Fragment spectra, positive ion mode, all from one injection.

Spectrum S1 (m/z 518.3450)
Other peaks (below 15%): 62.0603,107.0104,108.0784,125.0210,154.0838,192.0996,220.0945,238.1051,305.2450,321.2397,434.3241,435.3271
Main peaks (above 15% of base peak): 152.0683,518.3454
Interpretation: Ion C28H49NNaO6+, likely [M+Na]+ of C28H49NO6; structure open. Observed at 457 s.
Peak assignments: 62.0603 = C2H8NO+ | 107.0104 = C4H4NaO2+ | 108.0784 = C5H11NNa+ | 125.0210 = C4H6NaO3+ | 152.0683 = C6H11NNaO2+ | 154.0838 = C6H13NNaO2+ | 192.0996 = C9H15NNaO2+ | 220.0945 = C10H15NNaO3+ | 238.1051 = C10H17NNaO4+ | 305.2450 = C18H34NaO2+ | 321.2397 = C18H34NaO3+ | 434.3241 = C24H45NNaO4+ | 518.3454 = C28H49NNaO6+ precursor

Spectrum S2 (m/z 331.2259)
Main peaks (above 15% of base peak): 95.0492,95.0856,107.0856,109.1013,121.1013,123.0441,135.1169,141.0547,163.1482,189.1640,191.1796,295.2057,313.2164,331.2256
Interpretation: Ion C21H31O3+, likely [M+H]+ of C21H30O3; structure open. Observed at 461 s.
Peak assignments: 95.0492 = C6H7O+ | 95.0856 = C7H11+ | 107.0856 = C8H11+ | 109.1013 = C8H13+ | 121.1013 = C9H13+ | 123.0441 = C7H7O2+ | 135.1169 = C10H15+ | 141.0547 = C7H9O3+ | 163.1482 = C12H19+ | 189.1640 = C14H21+ | 191.1796 = C14H23+ | 295.2057 = C21H27O+ | 313.2164 = C21H29O2+ | 331.2256 = C21H31O3+ precursor

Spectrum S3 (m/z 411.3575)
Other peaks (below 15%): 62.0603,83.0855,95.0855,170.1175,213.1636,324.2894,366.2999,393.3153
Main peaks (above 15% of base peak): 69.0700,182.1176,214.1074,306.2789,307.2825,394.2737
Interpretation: Fragments with one fitting formula: 170.1175 C9H16NO2+, 95.0855 C7H11+, 83.0855 C6H11+, 69.0700 C5H9+, 62.0603 C2H8NO+. Observed at 468 s.

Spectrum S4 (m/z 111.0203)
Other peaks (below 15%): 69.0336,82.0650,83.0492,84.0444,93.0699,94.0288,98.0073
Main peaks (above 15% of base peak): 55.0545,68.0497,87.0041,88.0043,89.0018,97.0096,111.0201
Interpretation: Not annotated. Observed at 471 s.

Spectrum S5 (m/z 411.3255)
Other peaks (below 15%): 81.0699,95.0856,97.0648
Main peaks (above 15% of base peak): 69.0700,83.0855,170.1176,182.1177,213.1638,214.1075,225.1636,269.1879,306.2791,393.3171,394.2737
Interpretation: The ion is C28H43O2+. This scan alone may not settle the call. Much of the strong signal is not assigned to this ion. Observed at 470 s.

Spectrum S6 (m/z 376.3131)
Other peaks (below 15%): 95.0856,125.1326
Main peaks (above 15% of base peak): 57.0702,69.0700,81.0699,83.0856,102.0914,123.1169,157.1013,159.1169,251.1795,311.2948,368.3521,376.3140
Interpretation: Fragments with one fitting formula: 159.1169 C12H15+, 157.1013 C12H13+, 125.1326 C9H17+, 123.1169 C9H15+, 102.0914 C5H12NO+, 95.0856 C7H11+, 83.0856 C6H11+, 81.0699 C6H9+, 69.0700 C5H9+, 57.0702 C4H9+. Observed at 464 s.

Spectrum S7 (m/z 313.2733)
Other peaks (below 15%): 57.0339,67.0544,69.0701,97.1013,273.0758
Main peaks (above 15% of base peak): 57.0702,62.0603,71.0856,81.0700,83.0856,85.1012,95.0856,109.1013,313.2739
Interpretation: A weak lead: MG 16:0, C19H38O4, [M+H-H2O]+. Observed at 469 s.
Peak assignments: 57.0339 = C3H5O+ | 57.0702 = C4H9+ | 67.0544 = C5H7+ | 69.0701 = C5H9+ | 71.0856 = C5H11+ | 81.0700 = C6H9+ | 83.0856 = C6H11+ | 85.1012 = C6H13+ | 95.0856 = C7H11+ | 97.1013 = C7H13+ | 109.1013 = C8H13+ | 313.2739 = C19H37O3+ precursor

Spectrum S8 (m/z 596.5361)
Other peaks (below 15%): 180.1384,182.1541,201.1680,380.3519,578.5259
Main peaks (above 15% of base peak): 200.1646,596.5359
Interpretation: Ranked ion formulas (unconfirmed): C35H70N3O4+, score 0.38. Observed at 463 s.

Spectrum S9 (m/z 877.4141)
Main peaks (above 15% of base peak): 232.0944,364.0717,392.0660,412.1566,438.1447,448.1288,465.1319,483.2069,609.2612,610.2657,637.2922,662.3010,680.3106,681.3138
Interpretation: Unassigned. Observed at 454 s.

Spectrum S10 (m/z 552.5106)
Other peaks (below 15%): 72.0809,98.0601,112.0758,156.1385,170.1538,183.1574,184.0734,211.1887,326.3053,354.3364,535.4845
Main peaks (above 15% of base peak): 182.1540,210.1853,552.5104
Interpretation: Ranked ion formulas (unconfirmed): C33H66N3O3+, score 0.82. The first would be C33H65N3O3 as [M+H]+. If C33H66N3O3+: main product ions: 535.4845 C33H63N2O3+, 354.3364 C22H44NO2+, 326.3053 C20H40NO2+, 210.1853 C13H24NO+, 182.1540 C11H20NO+, 170.1538 C10H20NO+, 156.1385 C9H18NO+, 112.0758 C6H10NO+, 98.0601 C5H8NO+, 72.0809 C4H10N+. Observed at 461 s.

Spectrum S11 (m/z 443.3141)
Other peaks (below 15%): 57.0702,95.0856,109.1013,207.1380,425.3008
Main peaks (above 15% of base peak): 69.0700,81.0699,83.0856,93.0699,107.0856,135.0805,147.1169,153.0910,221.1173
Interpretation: Ion C28H43O4+, likely [M+H]+ of C28H42O4; structure open. Observed at 453 s.
Peak assignments: 57.0702 = C4H9+ | 69.0700 = C5H9+ | 81.0699 = C6H9+ | 83.0856 = C6H11+ | 93.0699 = C7H9+ | 95.0856 = C7H11+ | 107.0856 = C8H11+ | 109.1013 = C8H13+ | 135.0805 = C9H11O+ | 147.1169 = C11H15+ | 153.0910 = C9H13O2+ | 207.1380 = C13H19O2+ | 221.1173 = C13H17O3+

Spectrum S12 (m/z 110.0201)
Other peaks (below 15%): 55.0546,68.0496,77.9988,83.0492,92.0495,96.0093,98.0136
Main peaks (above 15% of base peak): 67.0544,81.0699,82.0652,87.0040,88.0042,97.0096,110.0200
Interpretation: Likely magnesium adduct ion: MgC2H4N3O+. This scan alone may not settle the call. Observed at 460 s.

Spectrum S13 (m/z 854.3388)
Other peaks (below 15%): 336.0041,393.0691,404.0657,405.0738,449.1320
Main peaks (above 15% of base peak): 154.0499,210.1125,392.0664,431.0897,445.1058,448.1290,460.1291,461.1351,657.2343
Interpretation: Fragments with one fitting formula: 154.0499 C7H8NO3+. Observed at 450 s.

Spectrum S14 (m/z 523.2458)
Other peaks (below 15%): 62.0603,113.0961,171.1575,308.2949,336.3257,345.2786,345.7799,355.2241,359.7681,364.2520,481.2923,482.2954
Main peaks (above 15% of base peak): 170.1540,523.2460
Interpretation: The ion is C29H40KO6+. This ion alone may not settle the call. Observed at 457 s.

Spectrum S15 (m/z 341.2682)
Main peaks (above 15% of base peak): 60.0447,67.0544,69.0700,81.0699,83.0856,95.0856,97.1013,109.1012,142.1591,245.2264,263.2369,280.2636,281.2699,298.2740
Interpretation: The ion is C20H37O4+. This scan alone may not settle the call. Observed at 456 s.
Peak assignments: 67.0544 = C5H7+ | 69.0700 = C5H9+ | 81.0699 = C6H9+ | 83.0856 = C6H11+ | 95.0856 = C7H11+ | 97.1013 = C7H13+ | 109.1012 = C8H13+ | 245.2264 = C18H29+ | 263.2369 = C18H31O+

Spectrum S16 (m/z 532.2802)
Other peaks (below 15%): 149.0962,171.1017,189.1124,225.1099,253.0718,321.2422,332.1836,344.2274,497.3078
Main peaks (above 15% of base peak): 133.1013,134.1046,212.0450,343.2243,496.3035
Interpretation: Tentative composition C28H44ClNNaO5+. Observed at 456 s.
Peak assignments: 133.1013 = C10H13+ | 149.0962 = C10H13O+ | 171.1017 = C9H15O3+ | 189.1124 = C9H17O4+ | 212.0450 = C8H12ClNNaO2+ | 225.1099 = C10H18NaO4+ | 321.2422 = C20H33O3+ | 332.1836 = C17H27NNaO4+ | 343.2243 = C20H32NaO3+ | 496.3035 = C28H43NNaO5+

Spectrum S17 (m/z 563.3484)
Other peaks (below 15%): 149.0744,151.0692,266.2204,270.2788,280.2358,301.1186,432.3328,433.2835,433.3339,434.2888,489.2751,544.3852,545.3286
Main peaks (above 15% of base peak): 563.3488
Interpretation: Ion C29H52N2NaO5S+, likely [M+Na]+ of C29H52N2O5S; structure open. Observed at 465 s.
Candidates for C29H52N2O5S [M+Na]+, with the chance of each: CCCCCC=CCC=CCCCCCCCC(=O)SCCNC(=O)CCNC(=O)C(O)C(C)(C)CO (in silico) 0.22 | not listed 0.78
Peak assignments: 149.0744 = C5H13N2OS+ | 270.2788 = C17H36NO+ | 489.2751 = C25H42N2NaO4S+ | 563.3488 = C29H52N2NaO5S+ precursor

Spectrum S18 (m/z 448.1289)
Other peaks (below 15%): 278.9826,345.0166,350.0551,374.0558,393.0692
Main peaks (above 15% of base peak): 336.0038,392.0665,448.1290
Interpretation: Likely metal adduct ion. Observed at 453 s.

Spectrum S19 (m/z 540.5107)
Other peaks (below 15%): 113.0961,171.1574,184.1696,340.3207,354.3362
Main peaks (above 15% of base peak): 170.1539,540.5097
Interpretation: Tentative composition C32H66N3O3+. Observed at 459 s.
Peak assignments: 113.0961 = C7H13O+ | 170.1539 = C10H20NO+ | 184.1696 = C11H22NO+ | 340.3207 = C21H42NO2+ | 354.3362 = C22H44NO2+ | 540.5097 = C32H66N3O3+ precursor

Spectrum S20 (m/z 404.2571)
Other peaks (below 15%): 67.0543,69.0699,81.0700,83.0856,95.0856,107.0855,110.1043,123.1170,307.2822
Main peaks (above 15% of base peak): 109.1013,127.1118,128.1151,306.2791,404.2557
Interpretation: Losses from the precursor: H3PO4 to 306.2791. Fragments with one fitting formula: 127.1118 C8H15O+, 123.1170 C9H15+, 109.1013 C8H13+, 107.0855 C8H11+, 95.0856 C7H11+, 83.0856 C6H11+, 81.0700 C6H9+, 69.0699 C5H9+, 67.0543 C5H7+. Observed at 469 s.

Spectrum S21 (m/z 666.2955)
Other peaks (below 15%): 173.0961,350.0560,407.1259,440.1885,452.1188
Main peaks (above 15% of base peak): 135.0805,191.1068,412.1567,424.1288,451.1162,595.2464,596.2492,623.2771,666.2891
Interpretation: Fragments with one fitting formula: 135.0805 C9H11O+. Observed at 455 s.

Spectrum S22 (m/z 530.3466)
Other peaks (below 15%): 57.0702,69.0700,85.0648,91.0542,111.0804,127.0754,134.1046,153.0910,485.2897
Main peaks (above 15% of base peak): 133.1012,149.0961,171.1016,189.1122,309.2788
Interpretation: Ion C31H48NO6+, likely [M+NH4]+ of C31H44O6; structure open. Observed at 459 s.
Peak assignments: 57.0702 = C4H9+ | 69.0700 = C5H9+ | 85.0648 = C5H9O+ | 91.0542 = C7H7+ | 111.0804 = C7H11O+ | 127.0754 = C7H11O2+ | 133.1012 = C10H13+ | 149.0961 = C10H13O+ | 153.0910 = C9H13O2+ | 171.1016 = C9H15O3+ | 189.1122 = C9H17O4+ | 309.2788 = C20H37O2+ | 485.2897 = C29H41O6+

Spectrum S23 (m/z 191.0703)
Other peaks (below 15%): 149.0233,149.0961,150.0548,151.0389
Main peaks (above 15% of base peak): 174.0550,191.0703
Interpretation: Likely calcium adduct ion: CaC5H15N2O3+. Observed at 460 s.

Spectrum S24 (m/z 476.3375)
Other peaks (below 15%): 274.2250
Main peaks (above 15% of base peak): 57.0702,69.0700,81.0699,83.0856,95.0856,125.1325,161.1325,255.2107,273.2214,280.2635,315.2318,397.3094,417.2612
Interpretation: [M+NH4]+ of C28H42O5; a weak lead is Chaxine B, CC(C)C(C)C=CC(C)C1CCC2C(=CC(=O)OC3(C)CCC(O)CC3=O)C(=O)CCC21C or something close to it. Observed at 455 s.
Candidates for C28H42O5 [M+NH4]+, with the chance of each: Chaxine B, CC(C)C(C)C=CC(C)C1CCC2C(=CC(=O)OC3(C)CCC(O)CC3=O)C(=O)CCC21C 0.33 | CC(C)C(C)C=CC(C)C1CCC2C(=CC(=O)OC3CCC(C)(O)C(=O)C3)C(=O)CCC21C 0.14 | not listed 0.53
Peak assignments: 57.0702 = C4H9+ | 69.0700 = C5H9+ | 81.0699 = C6H9+ | 83.0856 = C6H11+ | 95.0856 = C7H11+ | 125.1325 = C9H17+ | 161.1325 = C12H17+ | 255.2107 = C19H27+ | 273.2214 = C19H29O+ | 280.2635 = C18H34NO+ | 315.2318 = C21H31O2+ | 397.3094 = C27H41O2+

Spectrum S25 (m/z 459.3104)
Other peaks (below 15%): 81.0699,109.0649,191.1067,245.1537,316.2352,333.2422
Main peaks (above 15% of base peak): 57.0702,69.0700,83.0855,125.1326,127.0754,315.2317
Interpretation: [M+H]+ of C28H42O5; a weak lead is Chaxine B, CC(C)C(C)C=CC(C)C1CCC2C(=CC(=O)OC3(C)CCC(O)CC3=O)C(=O)CCC21C or something close to it. Observed at 455 s.
Candidates for C28H42O5 [M+H]+, with the chance of each: Chaxine B, CC(C)C(C)C=CC(C)C1CCC2C(=CC(=O)OC3(C)CCC(O)CC3=O)C(=O)CCC21C 0.38 | CC(C)C(C)C=CC(C)C1CCC2C(=CC(=O)OC3CCC(C)(O)C(=O)C3)C(=O)CCC21C 0.22 | not listed 0.40
Peak assignments: 57.0702 = C4H9+ | 69.0700 = C5H9+ | 81.0699 = C6H9+ | 83.0855 = C6H11+ | 109.0649 = C7H9O+ | 125.1326 = C9H17+ | 127.0754 = C7H11O2+ | 191.1067 = C12H15O2+ | 245.1537 = C16H21O2+ | 315.2317 = C21H31O2+ | 333.2422 = C21H33O3+

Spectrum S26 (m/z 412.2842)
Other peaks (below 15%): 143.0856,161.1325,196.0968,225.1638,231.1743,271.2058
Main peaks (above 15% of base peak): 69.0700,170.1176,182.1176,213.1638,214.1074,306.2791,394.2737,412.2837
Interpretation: The ion is C26H38NO3+. Observed at 471 s.
Peak assignments: 69.0700 = C5H9+ | 143.0856 = C11H11+ | 161.1325 = C12H17+ | 170.1176 = C9H16NO2+ | 182.1176 = C10H16NO2+ | 196.0968 = C10H14NO3+ | 213.1638 = C16H21+ | 225.1638 = C17H21+ | 231.1743 = C16H23O+ | 271.2058 = C19H27O+ | 394.2737 = C26H36NO2+ | 412.2837 = C26H38NO3+ precursor

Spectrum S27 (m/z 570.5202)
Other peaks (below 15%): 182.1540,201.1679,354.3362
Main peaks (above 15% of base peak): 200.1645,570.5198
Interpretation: Ranked ion formulas (unconfirmed): C33H68N3O4+, score 0.27. Observed at 455 s.

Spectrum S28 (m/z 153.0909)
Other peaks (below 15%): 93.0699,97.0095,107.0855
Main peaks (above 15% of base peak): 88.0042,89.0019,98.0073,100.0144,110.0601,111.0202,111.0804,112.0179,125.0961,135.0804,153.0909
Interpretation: Tentative composition C9H13O2+. Much of the strong signal is not assigned to this ion. Observed at 466 s.

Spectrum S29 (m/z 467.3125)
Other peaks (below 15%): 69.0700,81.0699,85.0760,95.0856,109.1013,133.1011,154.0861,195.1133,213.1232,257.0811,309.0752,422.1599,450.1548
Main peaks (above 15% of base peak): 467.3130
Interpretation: Fragments with one fitting formula: 154.0861 C8H12NO2+, 133.1011 C10H13+, 109.1013 C8H13+, 95.0856 C7H11+, 85.0760 C4H9N2+, 81.0699 C6H9+, 69.0700 C5H9+. Observed at 464 s.

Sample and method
Sample origin: Alternaria
Acquired on: Q Exactive
Time: 3 weeks
Material: fungal culture extract
Extract: ethyl acetate
Method: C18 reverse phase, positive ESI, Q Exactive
Study: Chemical and Genetic Fungal Diversity
